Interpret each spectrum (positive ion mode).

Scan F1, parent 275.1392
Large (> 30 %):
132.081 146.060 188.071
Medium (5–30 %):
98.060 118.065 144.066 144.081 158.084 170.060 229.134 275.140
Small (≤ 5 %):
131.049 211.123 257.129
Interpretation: Tentatively 3-(1H-indol-3-yl)-2-(2-methylpropanamido)propanoic acid, CC(C)C(=O)NC(Cc1c[nH]c2ccccc12)C(=O)O or a related isomer (C15H18N2O3, [M+H]+). tR 486 s.
Peak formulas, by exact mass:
  98.060 C5H8NO+
  118.065 C8H8N+
  131.049 C9H7O+
  132.081 C9H10N+
  144.066 C6H10NO3+
  144.081 C10H10N+
  146.060 C9H8NO+
  170.060 C11H8NO+
  188.071 C11H10NO2+ (loss of C4H9NO)
  229.134 C14H17N2O+ (loss of CH2O2)
  275.140 precursor

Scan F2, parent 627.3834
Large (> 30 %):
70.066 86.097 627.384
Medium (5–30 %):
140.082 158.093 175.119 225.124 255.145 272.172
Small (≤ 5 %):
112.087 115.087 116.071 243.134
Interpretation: Ion formula probably C28H51N8O8+. tR 489 s.
Peak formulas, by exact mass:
  70.066 C4H8N+
  86.097 C5H12N+
  112.087 C5H10N3+
  115.087 C5H11N2O+
  140.082 C6H10N3O+
  158.093 C6H12N3O2+
  175.119 C6H15N4O2+
  225.124 C11H17N2O3+
  243.134 C11H19N2O4+
  272.172 C11H22N5O3+
  627.384 precursor

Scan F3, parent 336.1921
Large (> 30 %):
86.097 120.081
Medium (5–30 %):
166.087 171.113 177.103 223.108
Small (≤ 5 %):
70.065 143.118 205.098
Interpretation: Tentatively Ile-Gly-Phe, CCC(C)C(N)C(=O)NCC(=O)NC(Cc1ccccc1)C(=O)O or a related isomer (C17H25N3O4, [M+H]+). Class: Polypeptides. tR 486 s.
Peak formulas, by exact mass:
  86.097 C5H12N+
  120.081 C8H10N+
  166.087 C9H12NO2+
  171.113 C8H15N2O2+
  177.103 C10H13N2O+
  223.108 C11H15N2O3+
Chance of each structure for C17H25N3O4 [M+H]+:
  Ile-Gly-Phe, CCC(C)C(N)C(=O)NCC(=O)NC(Cc1ccccc1)C(=O)O: 0.60
  Leu-Gly-Phe, CC(C)CC(N)C(=O)NCC(=O)NC(Cc1ccccc1)C(=O)O: 0.15
  something else: 0.25

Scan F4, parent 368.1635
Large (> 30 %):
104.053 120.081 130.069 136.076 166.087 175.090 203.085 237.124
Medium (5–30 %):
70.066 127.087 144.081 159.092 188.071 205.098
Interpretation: [M+H]+ of C17H25N3O4S; probably Met-Ala-Phe, CSCCC(N)C(=O)NC(C)C(=O)NC(Cc1ccccc1)C(=O)O or a near isomer. Class: Polypeptides. tR 482 s.
Peak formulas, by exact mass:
  70.066 C4H8N+
  104.053 C4H10NS+
  120.081 C8H10N+
  127.087 C6H11N2O+
  130.069 C6H12NS+
  136.076 C8H10NO+
  144.081 C10H10N+
  159.092 C10H11N2+
  166.087 C9H12NO2+
  175.090 C7H15N2OS+
  188.071 C11H10NO2+
  205.098 C11H13N2O2+
  237.124 C12H17N2O3+
Chance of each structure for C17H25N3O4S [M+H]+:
  Met-Ala-Phe, CSCCC(N)C(=O)NC(C)C(=O)NC(Cc1ccccc1)C(=O)O: 0.71
  something else: 0.29

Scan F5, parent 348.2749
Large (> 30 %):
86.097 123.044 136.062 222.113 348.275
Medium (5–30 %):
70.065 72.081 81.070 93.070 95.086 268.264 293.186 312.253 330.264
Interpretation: Ion C18H38NO5+, likely [M+H]+ of C18H37NO5; structure open. tR 484 s.
Peak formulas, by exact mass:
  70.065 C4H8N+
  72.081 C4H10N+
  81.070 C6H9+
  86.097 C5H12N+
  93.070 C7H9+
  95.086 C7H11+
  123.044 C7H7O2+
  268.264 C17H34NO+ (loss of CH4O4)
  312.253 C18H34NO3+ (loss of 2 H2O)
  330.264 C18H36NO4+ (loss of H2O)
  348.275 precursor

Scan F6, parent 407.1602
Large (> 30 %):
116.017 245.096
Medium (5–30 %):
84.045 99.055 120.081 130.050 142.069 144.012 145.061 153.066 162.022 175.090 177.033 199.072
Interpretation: Ion formula probably C15H27N4O7S+. tR 488 s.
Peak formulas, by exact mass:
  84.045 C4H6NO+
  99.055 C4H7N2O+
  116.017 C4H6NOS+
  120.081 C8H10N+
  130.050 C5H8NO3+
  142.069 C7H12NS+
  144.012 C5H6NO2S+
  145.061 C5H9N2O3+
  153.066 C7H9N2O2+
  162.022 C5H8NO3S+
  175.090 C7H15N2OS+
  199.072 C8H11N2O4+
  245.096 C10H17N2O3S+

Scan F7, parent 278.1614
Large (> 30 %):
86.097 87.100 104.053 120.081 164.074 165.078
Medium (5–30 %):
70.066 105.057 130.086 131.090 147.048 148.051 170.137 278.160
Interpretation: Ion C12H25N2O3S+, likely [M+H]+ of C12H24N2O3S; structure open. Class: Carboxylic acids and derivatives. The selected precursor is its M+1 isotope peak. tR 482 s.

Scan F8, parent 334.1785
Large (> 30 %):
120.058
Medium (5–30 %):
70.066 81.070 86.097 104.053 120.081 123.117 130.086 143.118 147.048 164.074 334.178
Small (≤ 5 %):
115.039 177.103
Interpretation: Ion C16H29ClNO4+, likely [M+H]+ of C16H28ClNO4; structure open. tR 488 s.
Peak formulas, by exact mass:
  70.066 C4H8N+
  81.070 C6H9+
  86.097 C5H12N+
  115.039 C5H7O3+
  120.058 C5H11ClN+
  120.081 C8H10N+
  123.117 C9H15+
  130.086 C6H12NO2+
  334.178 precursor
Chance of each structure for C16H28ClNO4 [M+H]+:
  CC1(C)CC(OC(=O)CCCC(=O)O)CC(C)(C)N1CCCl (in silico): 0.13
  something else: 0.87

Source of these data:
Species: Solanum lycopersicum
Instrument: Q Exactive
Sample metadata: extract: methanol-water (1:1); material: Endocarp; method: Scherzo column, positive ESI, Q Exactive
Study: Tomato Endophyte Positive Mode
